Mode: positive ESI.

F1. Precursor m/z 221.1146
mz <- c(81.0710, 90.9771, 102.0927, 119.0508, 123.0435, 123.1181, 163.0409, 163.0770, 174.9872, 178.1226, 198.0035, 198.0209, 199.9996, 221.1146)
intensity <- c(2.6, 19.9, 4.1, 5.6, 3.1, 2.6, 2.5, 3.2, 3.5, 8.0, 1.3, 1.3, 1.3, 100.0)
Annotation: Best ion formula, uncertain: C11H18NaO3+. This ion alone may not settle the call. Retention 2.3 min.

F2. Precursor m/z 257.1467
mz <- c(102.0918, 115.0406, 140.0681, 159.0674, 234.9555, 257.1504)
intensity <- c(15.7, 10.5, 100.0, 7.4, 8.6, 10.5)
annotation <- c("C5H12NO+ (C5H10NNaO3 lost)", NA, "C5H11NNaO2+ (C5H11NO2 lost)", NA, NA, "C10H22N2NaO4+ precursor")
Annotation: Ion formula C10H22N2NaO4+; adduct and structure open. A better scan would help confirm this. (p = 0.94). Retention 1.7 min.

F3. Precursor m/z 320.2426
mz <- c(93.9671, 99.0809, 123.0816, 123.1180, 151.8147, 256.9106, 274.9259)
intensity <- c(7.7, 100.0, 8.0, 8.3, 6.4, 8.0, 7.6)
annotation <- c(NA, "C6H11O+", "C8H11O+ (C8H23NO4 lost)", "C9H15+ (C7H19NO5 lost)", NA, NA, NA)
Annotation: Best ion formula, uncertain: C16H34NO5+. (p = 0.84). Retention 2.6 min.

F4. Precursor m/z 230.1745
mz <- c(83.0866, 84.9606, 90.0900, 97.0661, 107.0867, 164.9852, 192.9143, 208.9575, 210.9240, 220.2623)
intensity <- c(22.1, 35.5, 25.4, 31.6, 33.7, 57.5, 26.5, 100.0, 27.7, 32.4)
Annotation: Best ion formula, uncertain: C12H24NO3+. Retention 2.5 min.

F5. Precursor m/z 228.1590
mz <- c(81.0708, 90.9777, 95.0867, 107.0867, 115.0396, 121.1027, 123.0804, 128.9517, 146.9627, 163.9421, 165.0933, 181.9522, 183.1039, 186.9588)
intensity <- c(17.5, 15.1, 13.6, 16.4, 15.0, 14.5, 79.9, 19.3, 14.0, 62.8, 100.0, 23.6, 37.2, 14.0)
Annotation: Ion formula C12H22NO3+; adduct and structure open. A better scan would help confirm this. Retention 2.3 min.

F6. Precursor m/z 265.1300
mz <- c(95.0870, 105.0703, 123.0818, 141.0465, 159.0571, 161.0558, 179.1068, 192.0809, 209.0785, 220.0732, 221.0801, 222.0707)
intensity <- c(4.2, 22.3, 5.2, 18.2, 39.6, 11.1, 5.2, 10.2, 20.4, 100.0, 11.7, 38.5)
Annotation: Precursor loses C2H7N to 220.0732. Small ions: 105.0703 C8H9+. Retention 2.0 min.

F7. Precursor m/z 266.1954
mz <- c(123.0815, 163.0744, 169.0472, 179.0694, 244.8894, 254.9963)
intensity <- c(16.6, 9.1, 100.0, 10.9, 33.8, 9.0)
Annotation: Best ion formula, uncertain: C12H28NO5+. This ion alone may not settle the call. Much of the strong signal is not assigned to this ion. Retention 2.5 min.

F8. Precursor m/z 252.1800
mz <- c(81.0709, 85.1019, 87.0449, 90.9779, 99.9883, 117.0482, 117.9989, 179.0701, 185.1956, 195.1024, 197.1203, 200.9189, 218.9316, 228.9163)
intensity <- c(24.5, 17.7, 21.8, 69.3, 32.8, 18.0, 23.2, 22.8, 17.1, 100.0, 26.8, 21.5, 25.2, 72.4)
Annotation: Best ion formula, uncertain: C11H26NO5+. This ion alone may not settle the call. Much of the strong signal is not assigned to this ion. Retention 2.2 min.

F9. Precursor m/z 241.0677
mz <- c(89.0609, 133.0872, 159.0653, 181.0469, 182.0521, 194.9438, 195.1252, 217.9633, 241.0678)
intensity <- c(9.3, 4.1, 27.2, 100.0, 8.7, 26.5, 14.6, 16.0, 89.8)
annotation <- c("C4H9O2+ (C5H5NaO4 lost)", "C6H13O3+ (C3HNaO3 lost)", "C7H11O4+ (C2H3NaO2 lost)", "C7H10NaO4+ (C2H4O2 lost)", NA, NA, NA, NA, "C9H14NaO6+ precursor")
Annotation: Likely formula C9H14O6 ([M+Na]+, ion C9H14NaO6+). A better scan would help confirm this. (p = 0.84). Retention 2.6 min.
Chance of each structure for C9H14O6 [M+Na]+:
- triacetin, CC(=O)OCC(COC(C)=O)OC(C)=O (0.31)
- dimethyl 3-acetyloxypentanedioate, COC(=O)CC(CC(=O)OC)OC(C)=O (0.03)
- none of these (0.66)

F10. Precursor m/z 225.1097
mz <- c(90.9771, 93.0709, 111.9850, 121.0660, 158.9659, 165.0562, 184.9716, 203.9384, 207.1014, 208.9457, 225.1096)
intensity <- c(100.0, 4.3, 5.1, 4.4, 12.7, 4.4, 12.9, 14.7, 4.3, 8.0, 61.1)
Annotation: Best ion formula, uncertain: C10H18NaO4+. Much of the strong signal is not assigned to this ion. Retention 1.6 min.

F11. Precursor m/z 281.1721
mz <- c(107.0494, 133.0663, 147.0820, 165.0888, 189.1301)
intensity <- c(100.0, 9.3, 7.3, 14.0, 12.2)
annotation <- c("C7H7O+ (C7H19NaO3 lost)", NA, NA, "C8H14NaO2+ (C6H12O2 lost)", NA)
Annotation: Best ion formula, uncertain: C14H26NaO4+. The call may need more than this one scan. (p = 0.57). Retention 4.1 min.

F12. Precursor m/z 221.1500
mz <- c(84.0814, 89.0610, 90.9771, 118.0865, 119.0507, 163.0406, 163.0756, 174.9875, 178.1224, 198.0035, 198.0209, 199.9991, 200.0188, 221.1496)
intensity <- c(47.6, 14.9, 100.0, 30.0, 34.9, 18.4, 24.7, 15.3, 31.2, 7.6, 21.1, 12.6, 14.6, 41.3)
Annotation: Small ions: 118.0865 C5H12NO2+, 84.0814 C5H10N+. Possible markers: 84.0814 (lysine or pipecolate immonium). Retention 1.8 min.

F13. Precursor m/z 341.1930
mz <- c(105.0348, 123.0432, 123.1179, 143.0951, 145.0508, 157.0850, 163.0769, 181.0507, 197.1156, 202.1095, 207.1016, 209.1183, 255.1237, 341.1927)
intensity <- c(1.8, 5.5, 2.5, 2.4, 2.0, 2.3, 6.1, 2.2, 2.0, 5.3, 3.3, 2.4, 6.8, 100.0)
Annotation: Best ion formula, uncertain: C16H30NaO6+. This ion alone may not settle the call. Retention 2.7 min.

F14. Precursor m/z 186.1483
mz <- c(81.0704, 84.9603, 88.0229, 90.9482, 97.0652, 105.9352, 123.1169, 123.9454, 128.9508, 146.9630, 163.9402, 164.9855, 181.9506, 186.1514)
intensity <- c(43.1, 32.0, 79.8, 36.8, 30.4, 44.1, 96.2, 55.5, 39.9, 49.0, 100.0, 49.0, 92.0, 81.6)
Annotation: Small ions: 123.1169 C9H15+, 97.0652 C6H9O+, 81.0704 C6H9+. Retention 2.5 min.

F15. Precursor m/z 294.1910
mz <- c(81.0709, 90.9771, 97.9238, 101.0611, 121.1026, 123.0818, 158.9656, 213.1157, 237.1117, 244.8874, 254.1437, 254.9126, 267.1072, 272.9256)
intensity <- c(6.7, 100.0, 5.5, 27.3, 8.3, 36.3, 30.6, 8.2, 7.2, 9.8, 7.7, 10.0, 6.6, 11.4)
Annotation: Best ion formula, uncertain: C13H28NO6+. The call may need more than this one scan. Much of the strong signal is not assigned to this ion. Retention 2.3 min.

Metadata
Listed for the study as a whole: Homo sapiens, environmental samples
Acquired on: Orbitrap (Q-Exactive)
Preparation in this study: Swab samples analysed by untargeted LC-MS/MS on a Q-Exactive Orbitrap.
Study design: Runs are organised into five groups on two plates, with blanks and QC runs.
Material: swab
Accession: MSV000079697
